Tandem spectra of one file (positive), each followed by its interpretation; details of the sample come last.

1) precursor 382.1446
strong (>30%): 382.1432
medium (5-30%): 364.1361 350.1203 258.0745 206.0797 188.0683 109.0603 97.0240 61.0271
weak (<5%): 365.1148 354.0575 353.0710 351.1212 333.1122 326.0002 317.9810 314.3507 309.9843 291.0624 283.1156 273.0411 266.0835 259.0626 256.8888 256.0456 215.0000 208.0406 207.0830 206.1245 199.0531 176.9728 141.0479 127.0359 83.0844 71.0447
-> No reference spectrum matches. No confident formula. Neutral losses: H2O to 364.1361, CH4O to 350.1203. By mass alone: 83.0844 C6H11+, 61.0271 C2H5O2+. RT 0.6 min.

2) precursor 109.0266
strong (>30%): 109.0281 [C6H5O2+ precursor] 81.0322 [C5H5O+ (CO lost)] 53.0381 [C4H5+ (C2O2 lost)]
medium (5-30%): 82.0348 55.0517 54.0379
weak (<5%): 95.0426 83.0595 82.0618 81.9365 80.0464 70.0295 69.9929 67.0512 55.0176
-> Likely formula C6H4O2 ([M+H]+, ion C6H5O2+). Estimated probability 0.78. RT 0.7 min.

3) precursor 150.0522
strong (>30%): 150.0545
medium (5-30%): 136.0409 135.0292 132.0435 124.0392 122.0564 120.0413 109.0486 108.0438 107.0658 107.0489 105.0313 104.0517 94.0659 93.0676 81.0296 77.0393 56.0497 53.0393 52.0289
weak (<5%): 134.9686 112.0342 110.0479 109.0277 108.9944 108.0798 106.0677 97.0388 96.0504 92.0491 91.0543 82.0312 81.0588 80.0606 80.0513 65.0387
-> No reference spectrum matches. No confident formula. Neutral losses: CO to 122.0564, CH2O to 120.0413, CH3NO to 105.0313. By mass alone: 94.0659 C6H8N+, 65.0387 C5H5+, 56.0497 C3H6N+, 53.0393 C4H5+. RT 0.7 min.

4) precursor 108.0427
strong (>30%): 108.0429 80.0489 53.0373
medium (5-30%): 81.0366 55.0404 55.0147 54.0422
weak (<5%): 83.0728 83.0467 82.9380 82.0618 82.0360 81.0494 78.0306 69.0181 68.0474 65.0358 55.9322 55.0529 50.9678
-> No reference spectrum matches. No confident formula. Neutral losses: CO to 80.0489. RT 0.8 min.

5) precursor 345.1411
strong (>30%): 345.1414 [C18H21N2O5+ precursor] 313.1150 [C17H17N2O4+ (CH4O lost)] 169.0733
medium (5-30%): 319.1279 [C16H19N2O5+ (C2H2 lost)] 314.1271 195.1086 170.0737 97.0245
weak (<5%): 329.1261 328.1294 320.1532 318.1827 313.7887 313.7389 302.0477 282.0781 248.0921 197.1105 196.1136 171.0851 128.1139 98.0583
-> Likely formula C18H20N2O5 ([M+H]+, ion C18H21N2O5+). This scan alone may not settle the call. Estimated probability 0.78. RT 1.0 min.

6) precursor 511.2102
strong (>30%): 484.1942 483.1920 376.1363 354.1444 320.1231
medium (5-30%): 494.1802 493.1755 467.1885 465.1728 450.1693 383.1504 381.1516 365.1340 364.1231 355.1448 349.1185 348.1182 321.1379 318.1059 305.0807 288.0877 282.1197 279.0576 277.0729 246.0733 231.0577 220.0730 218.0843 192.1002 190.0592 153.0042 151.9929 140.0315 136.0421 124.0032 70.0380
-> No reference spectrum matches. Ranked ion formulas (unconfirmed): C24H35N2O8S+ 0.08. RT 1.3 min.

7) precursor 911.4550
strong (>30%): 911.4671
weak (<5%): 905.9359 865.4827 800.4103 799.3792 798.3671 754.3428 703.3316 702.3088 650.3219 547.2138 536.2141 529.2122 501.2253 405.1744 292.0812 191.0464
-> Likely formula C46H64N8O10 ([M+Na]+, ion C46H64N8NaO10+). Class: Carboxylic acids and derivatives. This ion alone may not settle the call. Estimated probability 0.85. RT 1.4 min.

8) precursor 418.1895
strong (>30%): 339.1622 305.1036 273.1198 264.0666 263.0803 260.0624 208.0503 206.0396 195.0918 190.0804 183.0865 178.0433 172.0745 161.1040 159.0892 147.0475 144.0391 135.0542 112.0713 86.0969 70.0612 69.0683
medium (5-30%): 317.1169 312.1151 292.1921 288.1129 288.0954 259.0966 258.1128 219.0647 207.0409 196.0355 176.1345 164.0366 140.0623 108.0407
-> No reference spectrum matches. No confident formula. By mass alone: 86.0969 C5H12N+, 69.0683 C5H9+. Possible markers: 86.0969 (leucine or isoleucine immonium). RT 1.4 min.

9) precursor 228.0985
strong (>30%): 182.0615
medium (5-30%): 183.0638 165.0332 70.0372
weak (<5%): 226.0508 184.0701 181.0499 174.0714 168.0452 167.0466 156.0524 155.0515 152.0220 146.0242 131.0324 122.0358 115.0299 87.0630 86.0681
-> Best ion formula, uncertain: C14H14NO2+. This scan alone may not settle the call. RT 1.5 min.

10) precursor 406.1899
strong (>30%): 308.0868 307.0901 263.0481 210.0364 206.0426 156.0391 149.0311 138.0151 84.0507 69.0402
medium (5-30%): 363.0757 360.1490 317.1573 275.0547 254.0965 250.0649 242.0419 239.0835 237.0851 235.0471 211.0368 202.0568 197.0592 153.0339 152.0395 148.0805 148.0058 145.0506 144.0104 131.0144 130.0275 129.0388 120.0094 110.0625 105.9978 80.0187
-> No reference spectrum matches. No confident formula. Neutral losses: C2H6O to 360.1490. RT 1.5 min.

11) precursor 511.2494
strong (>30%): 511.2508 [C27H35N4O6+ precursor] 381.1585 380.1574 [C21H22N3O4+ (C6H13NO2 lost)] 283.1082 [C16H15N2O3+] 255.1111 [C15H15N2O2+]
medium (5-30%): 495.2166 493.2360 465.2385 405.2106 [C20H29N4O5+ (C7H6O lost)] 303.1243 285.1179 [C11H17N4O5+] 284.1078 256.1158 230.1510 229.1506 227.1117 [C9H15N4O3+] 211.1492 [C16H19+] 184.1149
weak (<5%): 495.1463 494.2388 492.0810 485.2445 404.2297 309.1869 231.1638
-> Best ion formula, uncertain: C27H35N4O6+. Estimated probability 0.64. RT 1.6 min.

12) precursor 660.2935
strong (>30%): 660.2995 [C33H43N5NaO8+ precursor] 548.2171 547.2150
medium (5-30%): 642.3102 642.2889 [C33H41N5NaO7+ (H2O lost)] 590.3026 549.2452 549.2161 548.5661 529.2044 450.2194 450.1644 404.1680 404.1501 340.1324 326.1723 290.1149 281.1380 217.1524 121.0467
weak (<5%): 588.3868 586.2941 546.2236 495.2543 433.1567 406.1503 405.1544 389.1644 338.1246 302.1070 285.0784 257.1117 223.1538 208.0926 195.1422 69.0702 [C5H9+]
-> Tentatively CC(C)CC(N)C(=O)N1CCCC1C(=O)NC(Cc1ccccc1)C(=O)NC(Cc1ccccc1)C(=O)NC(CC(=O)O)C(=O)O or a related isomer (C33H43N5O8, [M+Na]+). Estimated probability 0.57. RT 1.6 min.
Structure candidates for C33H43N5O8 [M+Na]+, most likely first: CC(C)CC(N)C(=O)N1CCCC1C(=O)NC(Cc1ccccc1)C(=O)NC(Cc1ccccc1)C(=O)NC(CC(=O)O)C(=O)O, p=0.45 | something else, p=0.55

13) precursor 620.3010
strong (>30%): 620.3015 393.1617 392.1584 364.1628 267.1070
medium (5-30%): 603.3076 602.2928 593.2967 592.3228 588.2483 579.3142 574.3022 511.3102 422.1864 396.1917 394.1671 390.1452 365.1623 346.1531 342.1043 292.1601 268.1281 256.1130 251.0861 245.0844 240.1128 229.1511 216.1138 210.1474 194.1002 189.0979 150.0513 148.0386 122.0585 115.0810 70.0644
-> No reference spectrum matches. No confident formula. Neutral losses: H2O to 602.2928. By mass alone: 70.0644 C4H8N+. RT 1.6 min.

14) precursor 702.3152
strong (>30%): 702.3223 [C34H45N7NaO8+ precursor] 605.2682 349.1241
medium (5-30%): 606.2803 587.2583 559.2610 551.0277 492.1925 395.1737 377.1186 350.1299 336.8514
weak (<5%): 684.3468 684.3056 [C34H43N7NaO7+ (H2O lost)] 658.3572 607.2794 605.3347 579.3426 560.2653 560.1535 [C24H23N7NaO8+ (C10H22 lost)] 493.1821 491.2104 432.1489 395.1295 371.1588 351.1287 348.1891 309.1405 307.0768 295.1075 251.1482 251.1358 234.1236 233.1207 153.0898 140.0658
-> Best ion formula, uncertain: C34H45N7NaO8+. This ion alone may not settle the call. Estimated probability 0.73. RT 1.7 min.

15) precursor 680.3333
strong (>30%): 680.3403 [C34H46N7O8+ precursor]
medium (5-30%): 662.3278 [C34H44N7O7+ (H2O lost)] 566.2851 565.2735 540.9445 452.1913 355.1379 327.2048 327.1413 326.1990 300.8674 140.0682
weak (<5%): 677.1666 676.3212 664.3264 663.3457 663.3198 663.2133 652.3133 [C32H42N7O8+ (C2H4 lost)] 567.2862 550.2466 549.2803 541.3020 [C29H41N4O6+ (C5H5N3O2 lost)] 535.2661 532.1805 453.2253 357.1435 356.1365 350.1972 338.1301 329.1569 328.1537 327.3528 309.1364 211.1428 [C11H19N2O2+] 146.1338
-> Best ion formula, uncertain: C34H46N7O8+. This scan alone may not settle the call. Estimated probability 0.73. RT 1.7 min.

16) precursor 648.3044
strong (>30%): 648.3110 [C31H43N7NaO7+ precursor]
weak (<5%): 636.7582 632.2687 632.1401 621.3403 606.2512 600.2753 552.2581 551.2681 550.6155 550.2772 532.2181 515.1898 [C26H28N4NaO6+ (C5H15N3O lost)] 450.8293 446.2130 438.1991 438.1637 421.1457 409.2094 402.1894 394.0443 392.1706 348.1853 323.1631 323.1132 322.1299 309.1765 295.1136 279.1252 278.1244 251.1414 229.1617 [C8H22N4NaO2+] 219.1419 215.1306 173.0955 [C12H13O+] 70.0624
-> Likely formula C31H43N7O7 ([M+Na]+, ion C31H43N7NaO7+). This ion alone may not settle the call. Estimated probability 0.71. RT 1.7 min.

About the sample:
Species: Antarctic bacteria
Mass spectrometer: Agilent QTOF
Study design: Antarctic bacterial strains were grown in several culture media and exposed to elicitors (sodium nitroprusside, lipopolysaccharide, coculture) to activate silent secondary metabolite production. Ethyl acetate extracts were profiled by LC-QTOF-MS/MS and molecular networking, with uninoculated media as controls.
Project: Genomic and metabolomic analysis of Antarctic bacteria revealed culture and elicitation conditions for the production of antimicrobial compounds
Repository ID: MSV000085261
